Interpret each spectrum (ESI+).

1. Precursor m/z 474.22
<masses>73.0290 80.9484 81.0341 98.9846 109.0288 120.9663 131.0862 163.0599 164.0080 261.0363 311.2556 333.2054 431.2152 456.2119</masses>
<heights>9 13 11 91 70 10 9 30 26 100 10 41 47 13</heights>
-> Low-mass fragments fit 131.0862 C10H11+, 109.0288 C6H5O2+, 81.0341 C5H5O+, 73.0290 C3H5O2+. No confident formula. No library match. tR 13.8 min.

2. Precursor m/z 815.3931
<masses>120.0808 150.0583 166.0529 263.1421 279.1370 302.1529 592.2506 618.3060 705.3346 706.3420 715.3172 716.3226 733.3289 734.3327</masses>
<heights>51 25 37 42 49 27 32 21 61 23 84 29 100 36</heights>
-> Low-mass fragments fit 120.0808 C8H10N+. Often a marker: 120.0808 (phenylalanine immonium); isomers are possible. No confident formula. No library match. tR 13.8 min.

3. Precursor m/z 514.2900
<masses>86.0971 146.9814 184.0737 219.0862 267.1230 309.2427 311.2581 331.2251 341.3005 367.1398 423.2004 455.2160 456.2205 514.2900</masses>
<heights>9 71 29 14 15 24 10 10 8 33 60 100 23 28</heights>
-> Low-mass fragments fit 86.0971 C5H12N+. No confident formula. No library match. tR 13.8 min.

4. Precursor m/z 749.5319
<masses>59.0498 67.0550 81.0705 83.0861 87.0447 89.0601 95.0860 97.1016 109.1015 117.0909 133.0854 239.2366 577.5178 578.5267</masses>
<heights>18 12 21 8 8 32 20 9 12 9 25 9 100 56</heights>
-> Low-mass fragments fit 117.0909 C6H13O2+, 109.1015 C8H13+, 97.1016 C7H13+, 95.0860 C7H11+, 89.0601 C4H9O2+, 87.0447 C4H7O2+, 83.0861 C6H11+, 81.0705 C6H9+, 67.0550 C5H7+, 59.0498 C3H7O+. Often a marker: 89.0601 (polyethylene glycol unit); isomers are possible. No confident formula. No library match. tR 13.8 min.

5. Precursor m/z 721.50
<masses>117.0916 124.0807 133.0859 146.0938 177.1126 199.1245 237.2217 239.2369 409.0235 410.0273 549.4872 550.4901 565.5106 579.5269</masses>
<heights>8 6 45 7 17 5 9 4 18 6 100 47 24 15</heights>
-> Low-mass fragments fit 133.0859 C6H13O3+, 117.0916 C6H13O2+. Often a marker: 133.0859 (polyethylene glycol unit); isomers are possible. No confident formula. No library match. tR 13.8 min.

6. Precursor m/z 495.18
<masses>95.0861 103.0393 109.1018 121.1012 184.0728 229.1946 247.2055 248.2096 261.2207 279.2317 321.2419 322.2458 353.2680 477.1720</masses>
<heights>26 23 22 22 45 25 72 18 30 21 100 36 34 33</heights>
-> Low-mass fragments fit 121.1012 C9H13+, 109.1018 C8H13+, 103.0393 C4H7O3+, 95.0861 C7H11+. No confident formula. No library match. tR 13.8 min.

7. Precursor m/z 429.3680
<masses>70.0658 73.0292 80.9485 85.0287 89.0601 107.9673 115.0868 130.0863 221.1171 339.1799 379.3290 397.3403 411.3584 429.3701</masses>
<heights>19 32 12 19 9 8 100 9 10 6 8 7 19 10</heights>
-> Low-mass fragments fit 130.0863 C6H12NO2+, 115.0868 C5H11N2O+, 89.0601 C4H9O2+, 85.0287 C4H5O2+, 73.0292 C3H5O2+, 70.0658 C4H8N+. Often a marker: 70.0658 (proline immonium); isomers are possible. No confident formula. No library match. tR 13.8 min.

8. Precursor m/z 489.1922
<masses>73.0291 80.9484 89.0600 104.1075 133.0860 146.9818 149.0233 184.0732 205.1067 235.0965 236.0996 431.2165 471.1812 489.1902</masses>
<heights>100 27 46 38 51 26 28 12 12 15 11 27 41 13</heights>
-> Low-mass fragments fit 149.0233 C8H5O3+, 133.0860 C6H13O3+, 104.1075 C5H14NO+, 89.0600 C4H9O2+, 73.0291 C3H5O2+. Often a marker: 149.0233 (phthalate), 133.0860 (polyethylene glycol unit), 104.1075 (choline); isomers are possible. No confident formula. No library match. tR 13.7 min.

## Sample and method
Organism: Theonella swinhoei
Acquired on: Q Exactive
Preparation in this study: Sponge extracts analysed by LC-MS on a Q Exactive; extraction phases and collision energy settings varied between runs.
Material: sponge tissue
Project: Theonella swinhoei (white chemotype)
Accession: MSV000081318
